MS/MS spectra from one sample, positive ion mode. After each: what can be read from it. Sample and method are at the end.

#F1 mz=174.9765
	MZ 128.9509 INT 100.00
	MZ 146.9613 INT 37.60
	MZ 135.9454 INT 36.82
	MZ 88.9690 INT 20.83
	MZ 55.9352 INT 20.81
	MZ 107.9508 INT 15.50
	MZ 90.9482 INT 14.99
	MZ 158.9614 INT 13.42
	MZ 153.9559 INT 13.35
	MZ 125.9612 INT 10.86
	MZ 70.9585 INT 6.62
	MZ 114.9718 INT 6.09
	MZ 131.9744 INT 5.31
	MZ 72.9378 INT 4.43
Likely inorganic or metal-containing ion. RT = 9.3 min

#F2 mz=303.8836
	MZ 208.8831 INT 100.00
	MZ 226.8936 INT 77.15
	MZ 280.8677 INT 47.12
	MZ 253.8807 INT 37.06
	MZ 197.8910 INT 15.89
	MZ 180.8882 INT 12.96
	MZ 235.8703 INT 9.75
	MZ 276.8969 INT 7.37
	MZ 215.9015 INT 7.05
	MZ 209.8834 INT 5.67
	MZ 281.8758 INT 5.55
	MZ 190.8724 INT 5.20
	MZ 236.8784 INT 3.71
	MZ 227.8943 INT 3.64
Likely inorganic or metal-containing ion. RT = 9.3 min

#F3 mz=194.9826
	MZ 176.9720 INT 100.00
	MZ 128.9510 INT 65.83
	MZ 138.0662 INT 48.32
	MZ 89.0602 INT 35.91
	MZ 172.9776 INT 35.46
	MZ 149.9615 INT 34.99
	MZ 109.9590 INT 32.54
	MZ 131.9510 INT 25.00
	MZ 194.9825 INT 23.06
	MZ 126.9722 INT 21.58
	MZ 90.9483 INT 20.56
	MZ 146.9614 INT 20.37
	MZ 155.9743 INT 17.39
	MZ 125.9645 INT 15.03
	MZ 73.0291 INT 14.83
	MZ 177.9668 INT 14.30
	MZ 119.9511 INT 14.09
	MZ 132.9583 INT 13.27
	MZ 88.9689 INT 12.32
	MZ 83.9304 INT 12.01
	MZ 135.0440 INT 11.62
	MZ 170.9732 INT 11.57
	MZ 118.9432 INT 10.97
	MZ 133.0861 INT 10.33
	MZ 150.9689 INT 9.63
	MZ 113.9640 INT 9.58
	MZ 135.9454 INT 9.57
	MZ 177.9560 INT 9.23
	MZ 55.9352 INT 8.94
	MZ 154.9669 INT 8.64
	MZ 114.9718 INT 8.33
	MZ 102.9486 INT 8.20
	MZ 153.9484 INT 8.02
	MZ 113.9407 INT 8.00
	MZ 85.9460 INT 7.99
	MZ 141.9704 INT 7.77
Likely inorganic or metal-containing ion. RT = 9.3 min

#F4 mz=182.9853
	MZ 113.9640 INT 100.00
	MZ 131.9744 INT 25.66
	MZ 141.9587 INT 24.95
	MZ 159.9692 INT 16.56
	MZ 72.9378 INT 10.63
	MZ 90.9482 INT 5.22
Likely inorganic or metal-containing ion. RT = 9.3 min

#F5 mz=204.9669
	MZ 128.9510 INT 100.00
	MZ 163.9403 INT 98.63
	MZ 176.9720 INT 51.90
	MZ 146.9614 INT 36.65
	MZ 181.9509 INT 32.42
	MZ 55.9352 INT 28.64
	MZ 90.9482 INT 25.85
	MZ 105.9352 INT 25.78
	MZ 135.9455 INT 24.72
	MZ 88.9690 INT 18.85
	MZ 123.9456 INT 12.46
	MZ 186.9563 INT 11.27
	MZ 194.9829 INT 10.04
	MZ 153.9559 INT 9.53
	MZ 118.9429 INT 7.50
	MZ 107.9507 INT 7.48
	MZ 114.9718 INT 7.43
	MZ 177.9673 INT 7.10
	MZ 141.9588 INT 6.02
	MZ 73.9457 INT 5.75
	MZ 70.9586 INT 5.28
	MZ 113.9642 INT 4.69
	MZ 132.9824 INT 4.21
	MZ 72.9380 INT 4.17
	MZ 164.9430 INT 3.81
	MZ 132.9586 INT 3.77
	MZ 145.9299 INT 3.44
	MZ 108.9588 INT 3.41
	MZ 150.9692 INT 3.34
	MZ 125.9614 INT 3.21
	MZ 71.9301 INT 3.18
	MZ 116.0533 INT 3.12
Likely inorganic or metal-containing ion. RT = 9.3 min

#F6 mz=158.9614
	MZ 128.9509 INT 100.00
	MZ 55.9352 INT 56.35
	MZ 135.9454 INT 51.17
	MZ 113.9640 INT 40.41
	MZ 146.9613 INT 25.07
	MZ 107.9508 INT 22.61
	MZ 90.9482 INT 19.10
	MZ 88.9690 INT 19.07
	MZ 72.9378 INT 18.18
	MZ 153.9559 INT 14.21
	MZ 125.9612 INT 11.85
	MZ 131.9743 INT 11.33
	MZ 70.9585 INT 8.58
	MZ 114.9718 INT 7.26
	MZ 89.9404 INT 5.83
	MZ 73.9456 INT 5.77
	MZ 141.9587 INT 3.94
Likely inorganic or metal-containing ion. RT = 9.3 min

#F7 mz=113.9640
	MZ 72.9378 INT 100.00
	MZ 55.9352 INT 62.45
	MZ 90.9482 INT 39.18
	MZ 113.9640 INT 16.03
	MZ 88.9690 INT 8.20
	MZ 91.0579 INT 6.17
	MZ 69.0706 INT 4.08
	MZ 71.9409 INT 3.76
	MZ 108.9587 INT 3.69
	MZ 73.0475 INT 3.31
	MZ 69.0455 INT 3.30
Likely inorganic or metal-containing ion. RT = 9.3 min

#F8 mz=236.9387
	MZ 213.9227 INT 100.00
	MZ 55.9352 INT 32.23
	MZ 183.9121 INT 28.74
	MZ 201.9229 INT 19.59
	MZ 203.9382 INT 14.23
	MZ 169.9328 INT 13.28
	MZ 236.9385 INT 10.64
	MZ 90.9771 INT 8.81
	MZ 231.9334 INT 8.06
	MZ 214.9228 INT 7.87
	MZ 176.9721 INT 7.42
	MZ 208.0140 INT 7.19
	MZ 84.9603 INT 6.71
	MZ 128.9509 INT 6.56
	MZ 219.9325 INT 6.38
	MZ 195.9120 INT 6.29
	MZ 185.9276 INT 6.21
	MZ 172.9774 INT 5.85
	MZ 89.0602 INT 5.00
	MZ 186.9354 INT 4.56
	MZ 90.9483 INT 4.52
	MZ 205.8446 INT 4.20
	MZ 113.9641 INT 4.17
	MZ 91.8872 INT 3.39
Likely inorganic or metal-containing ion. RT = 9.3 min

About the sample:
Mass spectrometer: Q Exactive
Study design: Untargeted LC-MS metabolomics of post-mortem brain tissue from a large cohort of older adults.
Material: standard mix
Run type: standard
Project: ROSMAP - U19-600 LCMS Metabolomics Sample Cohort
Keywords: brain
